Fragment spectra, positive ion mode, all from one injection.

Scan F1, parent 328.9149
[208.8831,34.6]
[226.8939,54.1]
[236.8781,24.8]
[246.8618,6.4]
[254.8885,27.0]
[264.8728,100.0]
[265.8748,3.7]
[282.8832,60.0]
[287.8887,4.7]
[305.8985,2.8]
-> Likely inorganic or metal-containing ion. Confidence 0.80. Elutes at 474 s.

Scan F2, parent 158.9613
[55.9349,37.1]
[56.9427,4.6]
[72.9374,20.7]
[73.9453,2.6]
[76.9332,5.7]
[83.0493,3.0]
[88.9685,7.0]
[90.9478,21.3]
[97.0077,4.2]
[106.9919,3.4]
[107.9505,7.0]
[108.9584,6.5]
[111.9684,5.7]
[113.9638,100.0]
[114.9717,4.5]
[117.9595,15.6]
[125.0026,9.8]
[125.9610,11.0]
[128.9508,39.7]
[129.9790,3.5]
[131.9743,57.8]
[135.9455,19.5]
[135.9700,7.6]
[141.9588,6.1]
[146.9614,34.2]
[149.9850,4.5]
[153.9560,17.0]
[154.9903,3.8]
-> Likely inorganic or metal-containing ion. Confidence 0.80. Elutes at 474 s.

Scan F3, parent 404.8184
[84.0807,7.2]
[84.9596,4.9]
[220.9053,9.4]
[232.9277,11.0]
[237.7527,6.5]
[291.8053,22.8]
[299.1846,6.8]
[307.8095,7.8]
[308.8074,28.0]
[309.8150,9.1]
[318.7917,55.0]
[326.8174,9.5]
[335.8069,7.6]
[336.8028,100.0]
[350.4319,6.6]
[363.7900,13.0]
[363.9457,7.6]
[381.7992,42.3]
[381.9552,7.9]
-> Likely inorganic or metal-containing ion. Confidence 0.80. Elutes at 475 s.

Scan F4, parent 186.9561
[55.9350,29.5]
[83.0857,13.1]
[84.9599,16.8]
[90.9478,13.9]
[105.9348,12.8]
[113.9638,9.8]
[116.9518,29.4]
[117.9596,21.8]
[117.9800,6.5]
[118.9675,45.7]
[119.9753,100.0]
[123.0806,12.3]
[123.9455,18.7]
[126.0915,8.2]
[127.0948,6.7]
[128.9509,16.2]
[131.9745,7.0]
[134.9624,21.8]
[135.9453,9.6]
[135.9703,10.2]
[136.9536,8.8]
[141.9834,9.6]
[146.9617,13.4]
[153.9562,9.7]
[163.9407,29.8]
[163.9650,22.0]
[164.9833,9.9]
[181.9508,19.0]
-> Likely inorganic or metal-containing ion. Confidence 0.80. Elutes at 475 s.

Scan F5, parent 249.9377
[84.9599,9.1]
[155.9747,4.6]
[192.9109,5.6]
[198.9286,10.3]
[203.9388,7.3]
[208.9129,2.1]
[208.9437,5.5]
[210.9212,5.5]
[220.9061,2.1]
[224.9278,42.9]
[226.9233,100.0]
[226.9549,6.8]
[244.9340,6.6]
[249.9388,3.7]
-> Likely inorganic or metal-containing ion. Confidence 0.80. Elutes at 476 s.

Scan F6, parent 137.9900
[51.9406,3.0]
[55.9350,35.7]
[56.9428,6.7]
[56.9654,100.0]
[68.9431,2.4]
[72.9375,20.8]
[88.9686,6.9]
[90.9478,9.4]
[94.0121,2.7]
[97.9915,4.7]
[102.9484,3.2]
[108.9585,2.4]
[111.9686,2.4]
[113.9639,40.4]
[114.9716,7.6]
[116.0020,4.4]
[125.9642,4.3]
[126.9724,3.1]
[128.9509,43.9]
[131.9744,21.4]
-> Likely inorganic or metal-containing ion. Confidence 0.80. Elutes at 477 s.

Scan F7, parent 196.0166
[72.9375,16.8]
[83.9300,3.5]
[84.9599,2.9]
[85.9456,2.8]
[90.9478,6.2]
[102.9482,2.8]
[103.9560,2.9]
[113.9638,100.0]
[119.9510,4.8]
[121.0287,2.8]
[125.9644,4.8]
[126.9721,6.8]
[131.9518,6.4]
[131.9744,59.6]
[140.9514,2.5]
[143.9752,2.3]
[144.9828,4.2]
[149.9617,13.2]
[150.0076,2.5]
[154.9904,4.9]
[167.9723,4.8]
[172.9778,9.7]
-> Likely inorganic or metal-containing ion. Confidence 0.80. Elutes at 477 s.

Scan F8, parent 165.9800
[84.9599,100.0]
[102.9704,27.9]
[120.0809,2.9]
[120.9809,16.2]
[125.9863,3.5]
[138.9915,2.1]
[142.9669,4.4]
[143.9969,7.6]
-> Likely inorganic or metal-containing ion. Confidence 0.80. Elutes at 477 s.

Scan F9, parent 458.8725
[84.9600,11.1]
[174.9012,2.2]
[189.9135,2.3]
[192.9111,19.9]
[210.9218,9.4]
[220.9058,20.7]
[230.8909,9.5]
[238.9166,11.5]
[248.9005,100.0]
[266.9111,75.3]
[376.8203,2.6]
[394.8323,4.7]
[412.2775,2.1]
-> Likely inorganic or metal-containing ion. Confidence 0.80. Elutes at 477 s.

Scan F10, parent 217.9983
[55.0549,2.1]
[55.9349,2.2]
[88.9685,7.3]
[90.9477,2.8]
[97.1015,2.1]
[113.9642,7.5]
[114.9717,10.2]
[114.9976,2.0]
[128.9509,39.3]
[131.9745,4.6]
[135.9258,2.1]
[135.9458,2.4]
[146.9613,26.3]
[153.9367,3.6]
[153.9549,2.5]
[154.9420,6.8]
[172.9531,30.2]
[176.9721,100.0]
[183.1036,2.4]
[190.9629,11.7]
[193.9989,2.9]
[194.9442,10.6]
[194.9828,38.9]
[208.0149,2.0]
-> Likely inorganic or metal-containing ion. Confidence 0.80. Elutes at 478 s.

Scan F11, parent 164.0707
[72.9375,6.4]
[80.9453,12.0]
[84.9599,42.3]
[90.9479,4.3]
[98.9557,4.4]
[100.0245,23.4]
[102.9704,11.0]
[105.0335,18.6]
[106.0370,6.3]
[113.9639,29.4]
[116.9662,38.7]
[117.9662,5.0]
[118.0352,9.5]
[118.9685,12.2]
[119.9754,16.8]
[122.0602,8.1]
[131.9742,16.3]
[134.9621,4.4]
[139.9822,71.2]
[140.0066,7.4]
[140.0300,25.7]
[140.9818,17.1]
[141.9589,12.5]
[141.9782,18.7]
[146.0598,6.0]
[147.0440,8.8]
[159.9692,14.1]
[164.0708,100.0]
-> Ion formula probably C9H10NO2+. Some main peaks are unassigned, so the spectrum may be mixed. Elutes at 478 s.

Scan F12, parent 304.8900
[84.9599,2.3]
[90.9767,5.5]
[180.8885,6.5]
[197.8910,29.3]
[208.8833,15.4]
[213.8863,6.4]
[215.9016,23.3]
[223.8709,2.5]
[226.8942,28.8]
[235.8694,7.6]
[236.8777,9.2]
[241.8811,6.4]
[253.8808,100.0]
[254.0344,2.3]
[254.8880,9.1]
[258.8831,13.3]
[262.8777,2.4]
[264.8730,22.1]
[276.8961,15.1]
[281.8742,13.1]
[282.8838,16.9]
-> Likely inorganic or metal-containing ion. Confidence 0.80. Elutes at 479 s.

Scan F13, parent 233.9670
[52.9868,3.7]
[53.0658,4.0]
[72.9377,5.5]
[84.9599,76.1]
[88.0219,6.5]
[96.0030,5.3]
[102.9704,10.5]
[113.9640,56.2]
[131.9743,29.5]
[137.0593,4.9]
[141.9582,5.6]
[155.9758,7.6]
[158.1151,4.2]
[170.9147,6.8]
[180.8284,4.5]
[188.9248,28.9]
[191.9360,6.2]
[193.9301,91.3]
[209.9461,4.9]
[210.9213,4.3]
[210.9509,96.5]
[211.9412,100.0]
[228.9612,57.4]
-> Likely inorganic or metal-containing ion. Confidence 0.80. Elutes at 479 s.

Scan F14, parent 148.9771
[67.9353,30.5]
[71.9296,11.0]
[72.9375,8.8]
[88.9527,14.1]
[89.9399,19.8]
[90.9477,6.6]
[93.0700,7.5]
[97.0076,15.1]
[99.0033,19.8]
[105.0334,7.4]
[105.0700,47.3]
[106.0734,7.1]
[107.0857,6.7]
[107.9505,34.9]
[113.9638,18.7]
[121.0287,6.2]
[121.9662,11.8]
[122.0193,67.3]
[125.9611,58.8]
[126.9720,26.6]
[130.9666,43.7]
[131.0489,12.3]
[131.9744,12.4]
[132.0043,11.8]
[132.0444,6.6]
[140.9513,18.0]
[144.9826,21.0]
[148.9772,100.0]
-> Likely inorganic or metal-containing ion. Confidence 0.80. Elutes at 480 s.

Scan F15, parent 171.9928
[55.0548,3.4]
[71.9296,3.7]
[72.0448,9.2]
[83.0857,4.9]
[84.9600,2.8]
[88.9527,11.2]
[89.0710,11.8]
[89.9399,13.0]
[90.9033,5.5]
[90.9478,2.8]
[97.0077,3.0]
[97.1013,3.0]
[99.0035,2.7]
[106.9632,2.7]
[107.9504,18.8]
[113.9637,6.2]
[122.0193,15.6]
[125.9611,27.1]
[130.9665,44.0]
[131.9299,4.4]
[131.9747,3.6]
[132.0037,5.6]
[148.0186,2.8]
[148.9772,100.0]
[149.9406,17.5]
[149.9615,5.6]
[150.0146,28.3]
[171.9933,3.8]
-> Likely inorganic or metal-containing ion. Confidence 0.80. Elutes at 481 s.

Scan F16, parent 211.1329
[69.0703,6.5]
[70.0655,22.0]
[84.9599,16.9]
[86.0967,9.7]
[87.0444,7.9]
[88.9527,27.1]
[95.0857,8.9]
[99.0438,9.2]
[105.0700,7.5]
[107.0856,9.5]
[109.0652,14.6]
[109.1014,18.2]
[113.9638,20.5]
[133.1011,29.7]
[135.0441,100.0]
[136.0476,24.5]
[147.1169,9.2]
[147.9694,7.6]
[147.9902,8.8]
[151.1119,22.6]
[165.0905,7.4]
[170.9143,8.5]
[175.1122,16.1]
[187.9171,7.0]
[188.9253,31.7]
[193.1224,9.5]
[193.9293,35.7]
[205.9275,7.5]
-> Mass differences fit 2 H2O to 175.1122, C2H4O2 to 151.1119. By mass alone: 147.1169 C11H15+, 133.1011 C10H13+, 109.1014 C8H13+, 109.0652 C7H9O+, 107.0856 C8H11+, 105.0700 C8H9+, 95.0857 C7H11+, 87.0444 C4H7O2+, 86.0967 C5H12N+, 69.0703 C5H9+. Elutes at 483 s.

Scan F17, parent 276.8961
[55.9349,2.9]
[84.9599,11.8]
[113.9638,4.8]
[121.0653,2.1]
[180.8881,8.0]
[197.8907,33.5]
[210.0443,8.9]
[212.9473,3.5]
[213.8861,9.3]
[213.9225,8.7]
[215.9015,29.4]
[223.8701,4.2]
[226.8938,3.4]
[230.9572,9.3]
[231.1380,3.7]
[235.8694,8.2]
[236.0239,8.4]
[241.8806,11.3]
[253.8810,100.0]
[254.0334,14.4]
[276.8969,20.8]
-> Likely inorganic or metal-containing ion. Confidence 0.80. Elutes at 484 s.

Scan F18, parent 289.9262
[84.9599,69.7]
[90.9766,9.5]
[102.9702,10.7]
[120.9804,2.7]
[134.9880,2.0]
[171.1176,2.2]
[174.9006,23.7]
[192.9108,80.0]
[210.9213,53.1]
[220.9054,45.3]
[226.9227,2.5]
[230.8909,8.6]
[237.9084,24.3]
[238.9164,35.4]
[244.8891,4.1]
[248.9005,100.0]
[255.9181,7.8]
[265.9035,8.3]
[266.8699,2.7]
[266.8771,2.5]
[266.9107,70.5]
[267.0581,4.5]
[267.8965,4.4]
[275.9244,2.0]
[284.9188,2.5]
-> Likely inorganic or metal-containing ion. Confidence 0.80. Elutes at 484 s.

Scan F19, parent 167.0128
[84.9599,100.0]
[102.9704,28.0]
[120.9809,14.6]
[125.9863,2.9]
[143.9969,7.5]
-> Reads as calcium adduct ion (CaC5H7N2O2+). Confidence 0.89. Elutes at 486 s.

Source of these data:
Species: Homo sapiens
Mass spectrometer: Q Exactive
Extract: methanol
Clinical group: healthy
Method: C18 positive ESI, Q Exactive
Material: urine
Study: Amerindians UrbanizationGradient
Tags: feces, urine, skin, urban
